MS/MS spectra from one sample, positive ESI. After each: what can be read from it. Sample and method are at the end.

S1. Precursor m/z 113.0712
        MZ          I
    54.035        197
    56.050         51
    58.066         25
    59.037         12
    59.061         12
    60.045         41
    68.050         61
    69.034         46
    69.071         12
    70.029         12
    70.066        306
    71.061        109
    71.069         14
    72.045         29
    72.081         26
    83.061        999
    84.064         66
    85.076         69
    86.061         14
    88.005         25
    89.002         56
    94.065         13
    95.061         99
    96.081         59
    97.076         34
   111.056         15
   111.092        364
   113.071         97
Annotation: C5H9N2O+; most likely C5H8N2O as [M+H]+. No structure assigned. Observed at 5.4 min.
Ranked candidates for C5H8N2O [M+H]+: 2H-pyrimidin-1-ylmethanol, OCN1C=CC=NC1: 5% | 3-(2-oxoethylamino)propanenitrile, N#CCCNCC=O: 5% | something else: 90%
Peak assignments: m/z 54.035 C3H4N+ loss of C2H5NO | m/z 56.050 C3H6N+ loss of C2H3NO | m/z 60.045 C2H6NO+ loss of C3H3N | m/z 68.050 C4H6N+ loss of CH3NO | m/z 69.034 C4H5O+ loss of CH4N2 | m/z 70.066 C4H8N+ loss of HNCO | m/z 71.061 C3H7N2+ loss of C2H2O | m/z 83.061 C4H7N2+ loss of CH2O | m/z 85.076 C4H9N2+ loss of CO | m/z 95.061 C5H7N2+ loss of H2O | m/z 113.071 precursor

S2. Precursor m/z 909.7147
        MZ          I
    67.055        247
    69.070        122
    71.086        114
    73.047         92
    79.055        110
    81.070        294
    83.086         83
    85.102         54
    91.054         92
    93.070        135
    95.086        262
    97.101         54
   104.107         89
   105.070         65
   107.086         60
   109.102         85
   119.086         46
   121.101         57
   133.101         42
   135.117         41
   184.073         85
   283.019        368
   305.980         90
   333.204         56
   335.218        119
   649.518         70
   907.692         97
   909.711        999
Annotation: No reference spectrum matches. No confident formula. Small ions: 135.117 C10H15+, 133.101 C10H13+, 121.101 C9H13+, 119.086 C9H11+, 109.102 C8H13+, 107.086 C8H11+, 105.070 C8H9+, 104.107 C5H14NO+, 97.101 C7H13+, 95.086 C7H11+, 93.070 C7H9+, 85.102 C6H13+, 83.086 C6H11+, 81.070 C6H9+, 79.055 C6H7+, 71.086 C5H11+, 69.070 C5H9+, 67.055 C5H7+. Observed at 5.4 min.

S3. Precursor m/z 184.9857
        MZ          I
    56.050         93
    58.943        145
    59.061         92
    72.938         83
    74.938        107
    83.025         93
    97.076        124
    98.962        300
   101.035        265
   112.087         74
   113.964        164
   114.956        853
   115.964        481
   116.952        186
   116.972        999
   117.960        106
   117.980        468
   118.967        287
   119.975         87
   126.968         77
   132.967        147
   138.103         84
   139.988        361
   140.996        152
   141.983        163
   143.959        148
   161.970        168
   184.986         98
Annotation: Likely inorganic or metal-containing ion. Observed at 5.4 min.

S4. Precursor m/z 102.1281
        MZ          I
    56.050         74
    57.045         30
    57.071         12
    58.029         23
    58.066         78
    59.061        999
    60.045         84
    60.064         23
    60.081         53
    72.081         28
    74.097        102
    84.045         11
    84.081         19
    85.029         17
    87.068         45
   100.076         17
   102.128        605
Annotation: The ion is C6H16N+. This scan alone may not settle the call. Much of the strong signal is not assigned to this ion. Observed at 5.5 min.

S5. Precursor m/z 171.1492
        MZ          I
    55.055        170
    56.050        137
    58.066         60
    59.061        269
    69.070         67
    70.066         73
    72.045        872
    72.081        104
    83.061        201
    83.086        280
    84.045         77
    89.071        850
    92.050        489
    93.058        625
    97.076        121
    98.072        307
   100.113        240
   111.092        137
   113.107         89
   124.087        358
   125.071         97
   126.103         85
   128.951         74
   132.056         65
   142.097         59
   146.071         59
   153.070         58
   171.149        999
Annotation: C9H19N2O+; most likely C9H18N2O as [M+H]+. No structure assigned. Observed at 5.5 min.
Ranked candidates for C9H18N2O [M+H]+: 3-Cyclohexyl-1,1-dimethylurea, CN(C)C(=O)NC1CCCCC1: 34% | something else: 66%
Peak assignments: m/z 55.055 C4H7+ loss of C5H12N2O | m/z 56.050 C3H6N+ loss of C6H13NO | m/z 58.066 C3H8N+ loss of C6H11NO | m/z 59.061 C2H7N2+ loss of C7H12O | m/z 69.070 C5H9+ loss of C4H10N2O | m/z 70.066 C4H8N+ loss of C5H11NO | m/z 72.045 C3H6NO+ loss of C6H13N | m/z 72.081 C4H10N+ loss of C5H9NO | m/z 83.061 C4H7N2+ loss of C5H12O | m/z 83.086 C6H11+ loss of C3H8N2O | m/z 84.045 C4H6NO+ loss of C5H13N | m/z 89.071 C3H9N2O+ loss of C6H10 | m/z 92.050 C6H6N+ loss of C3H13NO | m/z 93.058 C6H7N+• | m/z 97.076 C5H9N2+ loss of C4H10O | m/z 100.113 C6H14N+ loss of C3H5NO | m/z 111.092 C6H11N2+ loss of C3H8O | m/z 113.107 C6H13N2+ loss of C3H6O | m/z 171.149 precursor

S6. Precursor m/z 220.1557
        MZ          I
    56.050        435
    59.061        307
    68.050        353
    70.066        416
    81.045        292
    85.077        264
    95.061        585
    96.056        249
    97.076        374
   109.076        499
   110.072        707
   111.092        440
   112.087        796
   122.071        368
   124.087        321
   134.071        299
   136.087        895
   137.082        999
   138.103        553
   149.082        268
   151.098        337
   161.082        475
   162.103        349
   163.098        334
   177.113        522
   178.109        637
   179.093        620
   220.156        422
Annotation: Tentative composition C11H18N5+. Observed at 5.5 min.
Peak assignments: m/z 56.050 C3H6N+ loss of C8H12N4 | m/z 59.061 C2H7N2+ loss of C9H11N3 | m/z 68.050 C4H6N+ loss of C7H12N4 | m/z 70.066 C4H8N+ loss of C7H10N4 | m/z 81.045 C4H5N2+ loss of C7H13N3 | m/z 85.077 C4H9N2+ loss of C7H9N3 | m/z 95.061 C5H7N2+ loss of C6H11N3 | m/z 96.056 C4H6N3+ loss of C7H12N2 | m/z 97.076 C5H9N2+ loss of C6H9N3 | m/z 109.076 C6H9N2+ loss of C5H9N3 | m/z 110.072 C5H8N3+ loss of C6H10N2 | m/z 111.092 C6H11N2+ loss of C5H7N3 | m/z 112.087 C5H10N3+ loss of C6H8N2 | m/z 122.071 C6H8N3+ loss of C5H10N2 | m/z 124.087 C6H10N3+ loss of C5H8N2 | m/z 134.071 C7H8N3+ loss of C4H10N2 | m/z 136.087 C7H10N3+ loss of C4H8N2 | m/z 137.082 C6H9N4+ loss of C5H9N | m/z 138.103 C7H12N3+ loss of C4H6N2 | m/z 149.082 C7H9N4+ loss of C4H9N | m/z 151.098 C7H11N4+ loss of C4H7N | m/z 161.082 C8H9N4+ loss of C3H9N | m/z 162.103 C9H12N3+ loss of C2H6N2 | m/z 163.098 C8H11N4+ loss of C3H7N | m/z 178.109 C8H12N5+ loss of C3H6 | m/z 220.156 precursor

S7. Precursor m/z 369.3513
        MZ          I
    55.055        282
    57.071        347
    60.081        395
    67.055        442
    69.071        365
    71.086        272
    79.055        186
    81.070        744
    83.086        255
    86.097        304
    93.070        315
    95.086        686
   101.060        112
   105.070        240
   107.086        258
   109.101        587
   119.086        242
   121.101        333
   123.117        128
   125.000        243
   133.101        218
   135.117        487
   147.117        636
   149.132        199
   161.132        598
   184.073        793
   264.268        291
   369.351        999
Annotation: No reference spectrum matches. No confident formula. Small ions: 161.132 C12H17+, 149.132 C11H17+, 147.117 C11H15+, 135.117 C10H15+, 133.101 C10H13+, 123.117 C9H15+, 121.101 C9H13+, 119.086 C9H11+, 109.101 C8H13+, 107.086 C8H11+, 105.070 C8H9+, 101.060 C5H9O2+, 95.086 C7H11+, 93.070 C7H9+, 86.097 C5H12N+, 83.086 C6H11+, 81.070 C6H9+, 79.055 C6H7+, 71.086 C5H11+, 69.071 C5H9+, 67.055 C5H7+, 60.081 C3H10N+, 57.071 C4H9+, 55.055 C4H7+. Observed at 5.5 min.

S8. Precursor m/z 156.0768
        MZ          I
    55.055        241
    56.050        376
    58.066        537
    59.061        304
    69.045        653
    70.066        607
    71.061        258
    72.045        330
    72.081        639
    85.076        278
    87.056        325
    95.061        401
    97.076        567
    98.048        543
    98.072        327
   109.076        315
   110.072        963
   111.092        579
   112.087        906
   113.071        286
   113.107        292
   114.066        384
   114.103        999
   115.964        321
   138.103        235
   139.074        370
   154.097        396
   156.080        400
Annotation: The ion is C6H10N3O2+. Observed at 5.5 min.
Peak assignments: m/z 55.055 C4H7+ loss of C2H3N3O2 | m/z 56.050 C3H6N+ loss of C3H4N2O2 | m/z 58.066 C3H8N+ loss of C3H2N2O2 | m/z 59.061 C2H7N2+ loss of C4H3NO2 | m/z 69.045 C3H5N2+ loss of C3H5NO2 | m/z 70.066 C4H8N+ loss of C2H2N2O2 | m/z 71.061 C3H7N2+ loss of C3H3NO2 | m/z 72.045 C3H6NO+ loss of C3H4N2O | m/z 72.081 C4H10N+ loss of C2N2O2 | m/z 85.076 C4H9N2+ loss of C2HNO2 | m/z 87.056 C3H7N2O+ loss of C3H3NO | m/z 95.061 C5H7N2+ loss of CH3NO2 | m/z 97.076 C5H9N2+ loss of CHNO2 | m/z 98.072 C4H8N3+ loss of C2H2O2 | m/z 110.072 C5H8N3+ loss of CH2O2 | m/z 112.087 C5H10N3+ loss of CO2 | m/z 113.071 C5H9N2O+ loss of HNCO | m/z 114.066 C4H8N3O+ loss of C2H2O | m/z 139.074 C6H9N3O+•

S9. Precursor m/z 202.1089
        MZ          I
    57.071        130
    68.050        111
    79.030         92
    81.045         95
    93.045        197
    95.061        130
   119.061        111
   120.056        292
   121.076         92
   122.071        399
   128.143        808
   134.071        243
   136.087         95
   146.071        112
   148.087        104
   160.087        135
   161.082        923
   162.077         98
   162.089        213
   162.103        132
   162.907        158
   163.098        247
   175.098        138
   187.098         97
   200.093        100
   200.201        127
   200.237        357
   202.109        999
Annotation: The ion is C10H12N5+. This scan alone may not settle the call. Observed at 5.6 min.
Peak assignments: m/z 57.071 C4H9+ loss of C6H3N5 | m/z 68.050 C4H6N+ loss of C6H6N4 | m/z 79.030 C4H3N2+ loss of C6H9N3 | m/z 81.045 C4H5N2+ loss of C6H7N3 | m/z 93.045 C5H5N2+ loss of C5H7N3 | m/z 95.061 C5H7N2+ loss of C5H5N3 | m/z 119.061 C7H7N2+ loss of C3H5N3 | m/z 120.056 C6H6N3+ loss of C4H6N2 | m/z 121.076 C7H9N2+ loss of C3H3N3 | m/z 122.071 C6H8N3+ loss of C4H4N2 | m/z 134.071 C7H8N3+ loss of C3H4N2 | m/z 136.087 C7H10N3+ loss of C3H2N2 | m/z 146.071 C8H8N3+ loss of C2H4N2 | m/z 148.087 C8H10N3+ loss of C2H2N2 | m/z 160.087 C9H10N3+ loss of CH2N2 | m/z 161.082 C8H9N4+ loss of C2H3N | m/z 162.077 C7H8N5+ loss of C3H4 | m/z 162.103 C9H12N3+ loss of CN2 | m/z 163.098 C8H11N4+ loss of C2HN | m/z 175.098 C9H11N4+ loss of HCN | m/z 202.109 precursor

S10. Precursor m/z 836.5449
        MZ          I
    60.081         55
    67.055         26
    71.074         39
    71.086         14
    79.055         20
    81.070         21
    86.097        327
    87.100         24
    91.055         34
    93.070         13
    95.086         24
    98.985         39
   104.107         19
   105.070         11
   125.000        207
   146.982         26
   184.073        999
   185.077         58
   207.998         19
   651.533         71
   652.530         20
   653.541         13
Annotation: C46H79NO10P+; most likely C46H78NO10P as [M+H]+. No structure assigned. Likely class: Glycerophospholipids. This scan alone may not settle the call. Observed at 5.6 min.
Peak assignments: m/z 60.081 C3H10N+ | m/z 86.097 C5H12N+ | m/z 125.000 C2H6O4P+ | m/z 184.073 C5H15NO4P+

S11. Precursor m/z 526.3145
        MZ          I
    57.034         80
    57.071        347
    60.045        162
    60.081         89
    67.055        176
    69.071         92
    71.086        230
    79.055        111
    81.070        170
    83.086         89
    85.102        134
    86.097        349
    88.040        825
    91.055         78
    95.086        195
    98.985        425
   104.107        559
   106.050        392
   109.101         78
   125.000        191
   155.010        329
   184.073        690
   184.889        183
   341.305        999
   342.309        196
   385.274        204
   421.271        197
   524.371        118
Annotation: Tentative composition C24H49NO9P+. Likely class: Glycerophospholipids. Observed at 5.6 min.
Peak assignments: m/z 57.034 C3H5O+ | m/z 57.071 C4H9+ | m/z 60.045 C2H6NO+ | m/z 60.081 C3H10N+ | m/z 67.055 C5H7+ | m/z 69.071 C5H9+ | m/z 71.086 C5H11+ | m/z 79.055 C6H7+ | m/z 81.070 C6H9+ | m/z 83.086 C6H11+ | m/z 85.102 C6H13+ | m/z 86.097 C5H12N+ | m/z 88.040 C3H6NO2+ | m/z 91.055 C7H7+ | m/z 95.086 C7H11+ | m/z 98.985 H4O4P+ | m/z 104.107 C5H14NO+ | m/z 106.050 C3H8NO3+ | m/z 109.101 C8H13+ | m/z 125.000 C2H6O4P+ | m/z 155.010 C3H8O5P+ | m/z 184.073 C5H15NO4P+ | m/z 385.274 C18H42O6P+ loss of C6H7NO3 | m/z 421.271 C21H42O6P+ loss of C3H7NO3

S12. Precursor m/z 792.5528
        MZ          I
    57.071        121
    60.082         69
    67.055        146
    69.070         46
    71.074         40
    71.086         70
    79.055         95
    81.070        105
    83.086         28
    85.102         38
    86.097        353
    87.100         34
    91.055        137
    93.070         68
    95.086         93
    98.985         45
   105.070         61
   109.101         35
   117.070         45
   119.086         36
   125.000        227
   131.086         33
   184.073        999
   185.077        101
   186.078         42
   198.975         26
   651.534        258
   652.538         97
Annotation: Tentative composition C45H79NO8P+. Likely class: Glycerophospholipids. Observed at 5.6 min.
Peak assignments: m/z 57.071 C4H9+ | m/z 60.082 C3H10N+ | m/z 67.055 C5H7+ | m/z 69.070 C5H9+ | m/z 71.086 C5H11+ | m/z 79.055 C6H7+ | m/z 81.070 C6H9+ | m/z 86.097 C5H12N+ | m/z 91.055 C7H7+ | m/z 93.070 C7H9+ | m/z 95.086 C7H11+ | m/z 98.985 H4O4P+ | m/z 105.070 C8H9+ | m/z 117.070 C9H9+ | m/z 125.000 C2H6O4P+ | m/z 184.073 C5H15NO4P+

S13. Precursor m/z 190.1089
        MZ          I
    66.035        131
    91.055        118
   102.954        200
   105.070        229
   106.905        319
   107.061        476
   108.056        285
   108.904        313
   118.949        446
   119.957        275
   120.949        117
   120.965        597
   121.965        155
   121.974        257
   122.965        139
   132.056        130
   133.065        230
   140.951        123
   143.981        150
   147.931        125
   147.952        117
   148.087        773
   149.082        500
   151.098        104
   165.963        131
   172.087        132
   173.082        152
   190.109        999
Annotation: Tentative composition C9H12N5+. This scan alone may not settle the call. Observed at 5.6 min.

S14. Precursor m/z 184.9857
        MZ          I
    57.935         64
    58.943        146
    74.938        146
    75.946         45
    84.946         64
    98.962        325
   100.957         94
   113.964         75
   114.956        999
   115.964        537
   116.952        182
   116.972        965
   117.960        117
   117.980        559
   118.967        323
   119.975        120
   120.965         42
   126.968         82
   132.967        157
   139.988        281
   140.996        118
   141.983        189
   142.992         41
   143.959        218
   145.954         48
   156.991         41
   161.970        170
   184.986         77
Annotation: Likely inorganic or metal-containing ion. Observed at 5.6 min.

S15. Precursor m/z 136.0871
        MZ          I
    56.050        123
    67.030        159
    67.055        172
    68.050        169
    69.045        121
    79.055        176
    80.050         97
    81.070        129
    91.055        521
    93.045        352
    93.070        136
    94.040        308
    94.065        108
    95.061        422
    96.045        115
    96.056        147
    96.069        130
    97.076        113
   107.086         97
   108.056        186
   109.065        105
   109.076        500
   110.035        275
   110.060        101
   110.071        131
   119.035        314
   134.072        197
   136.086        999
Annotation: The ion is C7H10N3+. Observed at 5.6 min.
Peak assignments: m/z 56.050 C3H6N+ loss of C4H4N2 | m/z 67.030 C3H3N2+ loss of C4H7N | m/z 67.055 C5H7+ loss of C2H3N3 | m/z 68.050 C4H6N+ loss of C3H4N2 | m/z 69.045 C3H5N2+ loss of C4H5N | m/z 79.055 C6H7+ loss of CH3N3 | m/z 80.050 C5H6N+ loss of C2H4N2 | m/z 81.070 C6H9+ loss of CHN3 | m/z 93.045 C5H5N2+ loss of C2H5N | m/z 94.040 C4H4N3+ loss of C3H6 | m/z 94.065 C6H8N+ loss of CH2N2 | m/z 95.061 C5H7N2+ loss of C2H3N | m/z 96.056 C4H6N3+ loss of C3H4 | m/z 97.076 C5H9N2+ loss of C2HN | m/z 108.056 C5H6N3+ loss of C2H4 | m/z 109.076 C6H9N2+ loss of HCN | m/z 110.071 C5H8N3+ loss of C2H2 | m/z 136.086 precursor

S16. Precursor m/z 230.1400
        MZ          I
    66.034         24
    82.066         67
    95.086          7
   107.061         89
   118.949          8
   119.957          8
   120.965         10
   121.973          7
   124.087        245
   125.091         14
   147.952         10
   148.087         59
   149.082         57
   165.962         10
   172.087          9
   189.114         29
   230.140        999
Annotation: Tentative composition C12H16N5+. Likely class: Diazines. Observed at 5.7 min.
Peak assignments: m/z 66.034 C4H4N+ loss of C8H12N4 | m/z 82.066 C5H8N+ loss of C7H8N4 | m/z 107.061 C6H7N2+ loss of C6H9N3 | m/z 124.087 C6H10N3+ loss of C6H6N2 | m/z 148.087 C8H10N3+ loss of C4H6N2 | m/z 149.082 C7H9N4+ loss of C5H7N | m/z 189.114 C10H13N4+ loss of C2H3N | m/z 230.140 precursor

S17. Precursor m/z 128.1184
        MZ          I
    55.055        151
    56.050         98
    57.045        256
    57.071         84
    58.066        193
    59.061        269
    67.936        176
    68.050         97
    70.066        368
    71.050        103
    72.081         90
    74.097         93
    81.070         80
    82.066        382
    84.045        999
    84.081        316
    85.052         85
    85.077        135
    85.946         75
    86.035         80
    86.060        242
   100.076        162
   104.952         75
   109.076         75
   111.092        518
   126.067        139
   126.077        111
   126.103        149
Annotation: The ion is C6H14N3+. Observed at 5.7 min.
Peak assignments: m/z 55.055 C4H7+ loss of C2H7N3 | m/z 56.050 C3H6N+ loss of C3H8N2 | m/z 57.045 C2H5N2+ loss of C4H9N | m/z 57.071 C4H9+ loss of C2H5N3 | m/z 58.066 C3H8N+ loss of C3H6N2 | m/z 59.061 C2H7N2+ loss of C4H7N | m/z 68.050 C4H6N+ loss of C2H8N2 | m/z 70.066 C4H8N+ loss of C2H6N2 | m/z 72.081 C4H10N+ loss of C2H4N2 | m/z 74.097 C4H12N+ loss of C2H2N2 | m/z 82.066 C5H8N+ loss of CH6N2 | m/z 84.081 C5H10N+ loss of CH4N2 | m/z 85.077 C4H9N2+ loss of C2H5N | m/z 111.092 C6H11N2+ loss of NH3

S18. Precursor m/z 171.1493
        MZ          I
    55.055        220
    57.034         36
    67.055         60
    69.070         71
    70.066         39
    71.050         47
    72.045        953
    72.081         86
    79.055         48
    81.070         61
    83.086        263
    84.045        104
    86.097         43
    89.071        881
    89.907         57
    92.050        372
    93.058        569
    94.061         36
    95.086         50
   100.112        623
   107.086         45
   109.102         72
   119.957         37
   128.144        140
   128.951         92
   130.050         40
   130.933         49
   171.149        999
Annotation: C9H19N2O+; most likely C9H18N2O as [M+H]+. No structure assigned. Observed at 5.7 min.
Peak assignments: m/z 55.055 C4H7+ loss of C5H12N2O | m/z 67.055 C5H7+ loss of C4H12N2O | m/z 69.070 C5H9+ loss of C4H10N2O | m/z 70.066 C4H8N+ loss of C5H11NO | m/z 71.050 C4H7O+ loss of C5H12N2 | m/z 72.045 C3H6NO+ loss of C6H13N | m/z 72.081 C4H10N+ loss of C5H9NO | m/z 79.055 C6H7+ loss of C3H12N2O | m/z 81.070 C6H9+ loss of C3H10N2O | m/z 83.086 C6H11+ loss of C3H8N2O | m/z 84.045 C4H6NO+ loss of C5H13N | m/z 86.097 C5H12N+ loss of C4H7NO | m/z 89.071 C3H9N2O+ loss of C6H10 | m/z 92.050 C6H6N+ loss of C3H13NO | m/z 93.058 C6H7N+• | m/z 95.086 C7H11+ loss of C2H8N2O | m/z 100.112 C6H14N+ loss of C3H5NO | m/z 107.086 C8H11+ loss of CH8N2O | m/z 109.102 C8H13+ loss of CH6N2O | m/z 128.144 C8H18N+ loss of HNCO | m/z 171.149 precursor

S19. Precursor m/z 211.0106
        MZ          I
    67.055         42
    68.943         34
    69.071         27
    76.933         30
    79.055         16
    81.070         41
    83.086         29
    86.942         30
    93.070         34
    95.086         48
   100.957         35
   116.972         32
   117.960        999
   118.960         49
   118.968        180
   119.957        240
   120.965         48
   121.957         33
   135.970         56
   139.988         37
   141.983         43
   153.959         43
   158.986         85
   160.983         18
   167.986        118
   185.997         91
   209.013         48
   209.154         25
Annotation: Likely inorganic or metal-containing ion. Observed at 5.7 min.

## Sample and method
Organism: Mus musculus
Instrument: Q Exactive
Preparation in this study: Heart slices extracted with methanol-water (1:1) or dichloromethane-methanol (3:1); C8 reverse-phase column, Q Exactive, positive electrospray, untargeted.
This injection: material: heart slices; method: C8 column, positive mode, Q Exactive; extract: methanol-water (1:1); latitude and longitude as deposited: 35.19 N, 97.44 W
Title: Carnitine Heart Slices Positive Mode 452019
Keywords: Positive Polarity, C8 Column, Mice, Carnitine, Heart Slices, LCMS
